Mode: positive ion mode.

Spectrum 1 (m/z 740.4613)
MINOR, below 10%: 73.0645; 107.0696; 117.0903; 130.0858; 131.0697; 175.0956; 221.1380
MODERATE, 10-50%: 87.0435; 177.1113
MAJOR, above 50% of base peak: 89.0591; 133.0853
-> Likely HO-PEG16-OH, OCCOCCOCCOCCOCCOCCOCCOCCOCCOCCOCCOCCOCCOCCOCCOCCO (C32H66O17, [M+NH4]+). Estimated probability 0.84. RT 4.5 min.
Fragment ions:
87.0435: C4H7O2+
89.0591: C4H9O2+ (*CCOCCO)
107.0696: C4H11O3+ (*OCCOCCO)
131.0697: C6H11O3+
133.0853: C6H13O3+ (*CCOCCOCCO)
177.1113: C8H17O4+ (*CCOCCOCCOCCO)
Chance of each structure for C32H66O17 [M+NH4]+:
HO-PEG16-OH, OCCOCCOCCOCCOCCOCCOCCOCCOCCOCCOCCOCCOCCOCCOCCOCCO 0.84
not listed 0.16

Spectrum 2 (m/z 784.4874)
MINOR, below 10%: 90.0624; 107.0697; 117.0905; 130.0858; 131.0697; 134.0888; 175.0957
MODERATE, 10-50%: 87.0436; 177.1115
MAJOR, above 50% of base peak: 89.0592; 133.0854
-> Likely HO-PEG17-OH, OCCOCCOCCOCCOCCOCCOCCOCCOCCOCCOCCOCCOCCOCCOCCOCCOCCO (C34H70O18, [M+NH4]+). Estimated probability 0.87. RT 4.6 min.
Fragment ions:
87.0436: C4H7O2+
89.0592: C4H9O2+ (*CCOCCO)
107.0697: C4H11O3+ (*OCCOCCO)
131.0697: C6H11O3+
133.0854: C6H13O3+ (*CCOCCOCCO)
177.1115: C8H17O4+ (*CCOCCOCCOCCO)
Chance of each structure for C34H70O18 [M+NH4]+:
HO-PEG17-OH, OCCOCCOCCOCCOCCOCCOCCOCCOCCOCCOCCOCCOCCOCCOCCOCCOCCO 0.87
not listed 0.13

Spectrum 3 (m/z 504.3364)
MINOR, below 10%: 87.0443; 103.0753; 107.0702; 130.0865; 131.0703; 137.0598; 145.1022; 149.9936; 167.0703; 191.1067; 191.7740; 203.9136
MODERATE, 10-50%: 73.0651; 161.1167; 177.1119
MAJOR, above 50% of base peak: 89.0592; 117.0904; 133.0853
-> [M+NH4]+ of C22H46O11; best candidate, uncertain: CCOCCOCCOCCOCCOCCOCCOCCOCCOCCOCCO. Class: Organooxygen compounds. Estimated probability 0.60. RT 4.7 min.
Fragment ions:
73.0651: C4H9O+
87.0443: C4H7O2+
89.0592: C4H9O2+
103.0753: C5H11O2+
107.0702: C4H11O3+
117.0904: C6H13O2+
131.0703: C6H11O3+
133.0853: C6H13O3+
137.0598: C8H9O2+
161.1167: C8H17O3+
167.0703: C9H11O3+
177.1119: C8H17O4+
Chance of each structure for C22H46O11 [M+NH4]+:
CCOCCOCCOCCOCCOCCOCCOCCOCCOCCOCCO 0.60
not listed 0.40

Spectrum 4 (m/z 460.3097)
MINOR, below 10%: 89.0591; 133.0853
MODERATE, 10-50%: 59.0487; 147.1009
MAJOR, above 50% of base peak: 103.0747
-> Likely COCCOCCOCCOCCOCCOCCOCCOCCOCCOC (C20H42O10, [M+NH4]+). Class: Organooxygen compounds. Estimated probability 0.73. RT 4.7 min.
Fragment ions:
59.0487: C3H7O+
89.0591: C4H9O2+ (*COCCOC)
103.0747: C5H11O2+ (*CCOCCOC)
133.0853: C6H13O3+ (*COCCOCCOC)
147.1009: C7H15O3+ (*CCOCCOCCOC)
Chance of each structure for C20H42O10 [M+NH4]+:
COCCOCCOCCOCCOCCOCCOCCOCCOCCOC 0.73
not listed 0.27

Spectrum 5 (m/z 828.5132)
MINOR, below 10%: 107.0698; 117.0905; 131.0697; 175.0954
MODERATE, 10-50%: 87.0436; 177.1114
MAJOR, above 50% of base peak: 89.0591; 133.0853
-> Likely OCCOCCOCCOCCOCCOCCOCCOCCOCCOCCOCCOCCOCCOCCOCCOCCOCCOCCO (C36H74O19, [M+NH4]+). Class: Organooxygen compounds. Estimated probability 0.70. RT 4.7 min.
Fragment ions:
87.0436: C4H7O2+
89.0591: C4H9O2+ (*CCOCCO)
107.0698: C4H11O3+ (*OCCOCCO)
117.0905: C6H13O2+
131.0697: C6H11O3+
133.0853: C6H13O3+ (*CCOCCOCCO)
177.1114: C8H17O4+ (*CCOCCOCCOCCO)
Chance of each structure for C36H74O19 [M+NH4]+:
OCCOCCOCCOCCOCCOCCOCCOCCOCCOCCOCCOCCOCCOCCOCCOCCOCCOCCO 0.70
not listed 0.30

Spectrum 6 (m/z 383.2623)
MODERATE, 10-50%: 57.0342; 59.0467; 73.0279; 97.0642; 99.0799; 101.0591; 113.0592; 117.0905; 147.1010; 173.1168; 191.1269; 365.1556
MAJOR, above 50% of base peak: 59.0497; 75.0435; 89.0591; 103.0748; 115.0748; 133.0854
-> Likely formula C18H38O8 ([M+H]+, ion C18H39O8+). Class: Organooxygen compounds. Estimated probability 0.90. RT 4.8 min.
Fragment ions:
57.0342: C3H5O+
59.0497: C3H7O+
73.0279: C3H5O2+
75.0435: C3H7O2+
89.0591: C4H9O2+
97.0642: C6H9O+
99.0799: C6H11O+
101.0591: C5H9O2+
103.0748: C5H11O2+
113.0592: C6H9O2+
115.0748: C6H11O2+
117.0905: C6H13O2+
133.0854: C6H13O3+
147.1010: C7H15O3+
173.1168: C9H17O3+
191.1269: C9H19O4+

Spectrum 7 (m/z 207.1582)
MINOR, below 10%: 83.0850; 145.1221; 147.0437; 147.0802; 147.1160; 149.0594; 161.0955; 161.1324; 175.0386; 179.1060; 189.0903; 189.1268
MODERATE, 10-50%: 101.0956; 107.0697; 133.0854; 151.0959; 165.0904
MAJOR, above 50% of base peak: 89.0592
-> [M+H]+ of C10H22O4; best candidate, uncertain: Triethylene glycol monobutyl ether, CCCCOCCOCCOCCO. Estimated probability 0.64. RT 4.8 min.
Fragment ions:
83.0850: C6H11+
89.0592: C4H9O2+
101.0956: C6H13O+
107.0697: C4H11O3+
133.0854: C6H13O3+ (loss of C4H10O)
145.1221: C8H17O2+ (loss of C2H6O2)
151.0959: C6H15O4+ (loss of C4H8)
Chance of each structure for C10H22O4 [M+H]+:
Triethylene glycol monobutyl ether, CCCCOCCOCCOCCO 0.64
not listed 0.36

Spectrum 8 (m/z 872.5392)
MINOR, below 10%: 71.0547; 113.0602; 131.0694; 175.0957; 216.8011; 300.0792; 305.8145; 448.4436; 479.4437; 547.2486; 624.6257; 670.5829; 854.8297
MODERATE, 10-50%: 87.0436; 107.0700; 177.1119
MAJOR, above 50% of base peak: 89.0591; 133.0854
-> Likely OCCOCCOCCOCCOCCOCCOCCOCCOCCOCCOCCOCCOCCOCCOCCOCCOCCOCCOCCO (C38H78O20, [M+NH4]+). Class: Organooxygen compounds. Estimated probability 0.72. RT 4.9 min.
Fragment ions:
87.0436: C4H7O2+
89.0591: C4H9O2+ (*CCOCCO)
107.0700: C4H11O3+ (*OCCOCCO)
131.0694: C6H11O3+
133.0854: C6H13O3+ (*CCOCCOCCO)
175.0957: C8H15O4+
177.1119: C8H17O4+ (*CCOCCOCCOCCO)
479.4437: C31H59O3+
Chance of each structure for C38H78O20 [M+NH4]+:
OCCOCCOCCOCCOCCOCCOCCOCCOCCOCCOCCOCCOCCOCCOCCOCCOCCOCCOCCO 0.72
not listed 0.28

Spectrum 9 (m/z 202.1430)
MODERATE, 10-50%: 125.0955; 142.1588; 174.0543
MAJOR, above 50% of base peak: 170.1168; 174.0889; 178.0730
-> Tentative composition C10H20NO3+. A better scan would help confirm this. RT 4.9 min.

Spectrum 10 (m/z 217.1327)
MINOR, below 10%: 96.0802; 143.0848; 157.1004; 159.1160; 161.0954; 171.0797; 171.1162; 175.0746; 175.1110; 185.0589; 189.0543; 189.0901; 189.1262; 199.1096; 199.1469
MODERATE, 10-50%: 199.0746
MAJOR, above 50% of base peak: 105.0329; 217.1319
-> Likely formula C13H16N2O ([M+H]+, ion C13H17N2O+). Class: Benzene and substituted derivatives. Estimated probability 0.86. RT 5.4 min.
Fragment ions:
105.0329: C7H5O+
157.1004: C12H13+ (loss of CH4N2O)
159.1160: C12H15+ (loss of CH2N2O)
171.0797: C12H11O+ (loss of CH6N2)
175.1110: C12H15O+ (loss of CH2N2)
217.1319: precursor
Chance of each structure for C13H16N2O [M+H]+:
N-(3,4,5,6-tetrahydro-2H-azepin-7-yl)benzamide, O=C(NC1=NCCCCC1)c1ccccc1 0.16
N-(1-methylpiperidin-2-ylidene)benzamide, CN1CCCCC1=NC(=O)c1ccccc1 0.05
not listed 0.79

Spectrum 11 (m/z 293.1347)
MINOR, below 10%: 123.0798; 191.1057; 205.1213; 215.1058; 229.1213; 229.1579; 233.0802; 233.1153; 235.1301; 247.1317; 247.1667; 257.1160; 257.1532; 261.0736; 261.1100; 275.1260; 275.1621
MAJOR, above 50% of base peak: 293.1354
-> The ion is C14H22NaO5+. This ion alone may not settle the call. RT 5.5 min.

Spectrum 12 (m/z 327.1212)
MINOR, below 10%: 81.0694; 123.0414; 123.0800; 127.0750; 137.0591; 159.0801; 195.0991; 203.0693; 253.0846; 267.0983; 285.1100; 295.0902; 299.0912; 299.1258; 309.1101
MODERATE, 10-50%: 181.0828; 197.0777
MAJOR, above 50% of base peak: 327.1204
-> Tentative composition C19H19O5+. RT 5.6 min.

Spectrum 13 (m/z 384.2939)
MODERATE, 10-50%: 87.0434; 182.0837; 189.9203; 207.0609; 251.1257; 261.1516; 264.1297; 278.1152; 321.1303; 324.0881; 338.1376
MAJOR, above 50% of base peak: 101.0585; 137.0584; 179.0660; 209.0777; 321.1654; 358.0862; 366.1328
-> By mass alone: 87.0434 C4H7O2+. No confident formula. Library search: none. RT 5.7 min.

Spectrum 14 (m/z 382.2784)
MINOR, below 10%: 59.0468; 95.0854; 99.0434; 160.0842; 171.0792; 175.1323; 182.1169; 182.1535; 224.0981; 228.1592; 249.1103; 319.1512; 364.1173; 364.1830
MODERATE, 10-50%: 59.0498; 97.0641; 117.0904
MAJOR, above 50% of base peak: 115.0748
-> Tentative composition C18H40NO7+. A better scan would help confirm this. Estimated probability 0.89. RT 5.9 min.
Fragment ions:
59.0498: C3H7O+
95.0854: C7H11+
97.0641: C6H9O+
115.0748: C6H11O2+
117.0904: C6H13O2+
171.0792: C12H11O+
175.1323: C9H19O3+
182.1169: C10H16NO2+
182.1535: C11H20NO+

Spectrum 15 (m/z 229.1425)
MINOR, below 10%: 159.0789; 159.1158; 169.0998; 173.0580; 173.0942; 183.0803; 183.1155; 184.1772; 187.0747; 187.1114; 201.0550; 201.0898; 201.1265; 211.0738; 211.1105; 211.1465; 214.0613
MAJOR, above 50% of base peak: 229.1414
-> The ion is C12H21O4+. A better scan would help confirm this. RT 6.0 min.

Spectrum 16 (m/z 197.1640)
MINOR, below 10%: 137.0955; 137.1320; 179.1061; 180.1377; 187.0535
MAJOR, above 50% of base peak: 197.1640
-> Likely formula C11H20N2O ([M+H]+, ion C11H21N2O+). Estimated probability 0.85. RT 6.0 min.
Fragment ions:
137.0955: C9H13O+ (loss of C2H8N2)
137.1320: C10H17+ (loss of CH4N2O)
180.1377: C11H18NO+ (loss of NH3)
197.1640: precursor

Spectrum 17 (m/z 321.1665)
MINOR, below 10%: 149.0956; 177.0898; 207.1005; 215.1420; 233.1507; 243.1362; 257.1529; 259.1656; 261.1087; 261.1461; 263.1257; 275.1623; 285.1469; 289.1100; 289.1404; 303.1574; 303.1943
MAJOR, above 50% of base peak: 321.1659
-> Likely formula C16H26O5 ([M+Na]+, ion C16H26NaO5+). RT 6.3 min.

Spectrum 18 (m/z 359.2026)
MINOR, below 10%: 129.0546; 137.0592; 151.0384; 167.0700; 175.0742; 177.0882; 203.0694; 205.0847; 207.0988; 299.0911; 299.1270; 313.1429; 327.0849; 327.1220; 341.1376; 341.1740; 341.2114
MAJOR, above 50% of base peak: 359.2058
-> By mass alone: 137.0592 C8H9O2+, 129.0546 C6H9O3+. No confident formula. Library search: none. RT 6.3 min.

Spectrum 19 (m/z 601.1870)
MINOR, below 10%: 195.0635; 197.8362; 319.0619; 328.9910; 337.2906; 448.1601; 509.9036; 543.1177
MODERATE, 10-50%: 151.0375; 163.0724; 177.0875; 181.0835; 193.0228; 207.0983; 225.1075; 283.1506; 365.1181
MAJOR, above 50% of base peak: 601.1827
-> Tentative composition C28H34NaO13+. RT 6.3 min.

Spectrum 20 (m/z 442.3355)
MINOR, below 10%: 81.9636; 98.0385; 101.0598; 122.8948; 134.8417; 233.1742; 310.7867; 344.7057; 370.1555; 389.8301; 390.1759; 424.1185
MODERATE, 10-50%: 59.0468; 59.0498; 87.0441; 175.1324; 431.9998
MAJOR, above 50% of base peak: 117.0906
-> Likely PPG (7), CC(O)COC(C)COC(C)COC(C)COC(C)COC(C)COC(C)CO (C21H44O8, [M+NH4]+). Class: Organooxygen compounds. A better scan would help confirm this. Estimated probability 0.81. RT 6.4 min.
Fragment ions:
59.0498: C3H7O+
87.0441: C4H7O2+
101.0598: C5H9O2+
117.0906: C6H13O2+
175.1324: C9H19O3+
233.1742: C12H25O4+
Chance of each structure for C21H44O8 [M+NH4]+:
PPG (7), CC(O)COC(C)COC(C)COC(C)COC(C)COC(C)COC(C)CO 0.81
not listed 0.19

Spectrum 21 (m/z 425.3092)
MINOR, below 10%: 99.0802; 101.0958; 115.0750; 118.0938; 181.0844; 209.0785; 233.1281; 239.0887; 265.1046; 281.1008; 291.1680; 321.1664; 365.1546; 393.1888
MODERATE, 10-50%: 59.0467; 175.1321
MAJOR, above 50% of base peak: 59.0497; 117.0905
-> Likely PPG (7), CC(O)COC(C)COC(C)COC(C)COC(C)COC(C)COC(C)CO (C21H44O8, [M+H]+). Class: Organooxygen compounds. A better scan would help confirm this. Estimated probability 0.76. RT 6.4 min.
Fragment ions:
59.0497: C3H7O+
99.0802: C6H11O+
101.0958: C6H13O+
115.0750: C6H11O2+
117.0905: C6H13O2+
175.1321: C9H19O3+
181.0844: C10H13O3+
Chance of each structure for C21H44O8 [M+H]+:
PPG (7), CC(O)COC(C)COC(C)COC(C)COC(C)COC(C)COC(C)CO 0.76
CC(O)COCC(C)OCC(C)OCC(C)OCC(C)OCC(C)OCC(C)O 0.09
not listed 0.15

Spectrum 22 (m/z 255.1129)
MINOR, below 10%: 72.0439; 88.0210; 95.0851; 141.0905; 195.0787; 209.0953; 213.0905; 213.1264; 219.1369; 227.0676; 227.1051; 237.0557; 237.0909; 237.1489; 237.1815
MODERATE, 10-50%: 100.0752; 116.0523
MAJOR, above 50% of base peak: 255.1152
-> By mass alone: 100.0752 C5H10NO+, 72.0439 C3H6NO+. No confident formula. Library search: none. RT 6.5 min.

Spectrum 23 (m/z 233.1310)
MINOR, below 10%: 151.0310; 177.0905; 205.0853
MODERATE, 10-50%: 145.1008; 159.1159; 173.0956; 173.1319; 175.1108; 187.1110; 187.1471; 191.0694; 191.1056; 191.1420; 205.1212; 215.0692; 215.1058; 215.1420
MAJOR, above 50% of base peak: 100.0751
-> Tentative composition C18H17+. May be an in-source fragment. RT 6.5 min.

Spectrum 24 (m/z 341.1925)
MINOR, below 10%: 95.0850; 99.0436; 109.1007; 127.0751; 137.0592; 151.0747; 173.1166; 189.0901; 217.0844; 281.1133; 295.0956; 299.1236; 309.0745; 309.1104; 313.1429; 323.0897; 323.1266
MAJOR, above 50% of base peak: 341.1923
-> By mass alone: 173.1166 C9H17O3+, 137.0592 C8H9O2+, 127.0751 C7H11O2+, 109.1007 C8H13+, 99.0436 C5H7O2+, 95.0850 C7H11+. No confident formula. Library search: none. RT 6.5 min.

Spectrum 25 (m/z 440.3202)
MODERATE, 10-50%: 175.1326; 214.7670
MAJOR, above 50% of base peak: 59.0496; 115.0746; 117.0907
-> Tentative composition C21H46NO8+. Estimated probability 0.53. RT 6.7 min.
Fragment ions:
59.0496: C3H7O+
115.0746: C6H11O2+
117.0907: C6H13O2+
175.1326: C9H19O3+

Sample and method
Source given for the study: environmental samples
Acquired on: LTQ Orbitrap Elite
Material: sea spray aerosol on filter
Study: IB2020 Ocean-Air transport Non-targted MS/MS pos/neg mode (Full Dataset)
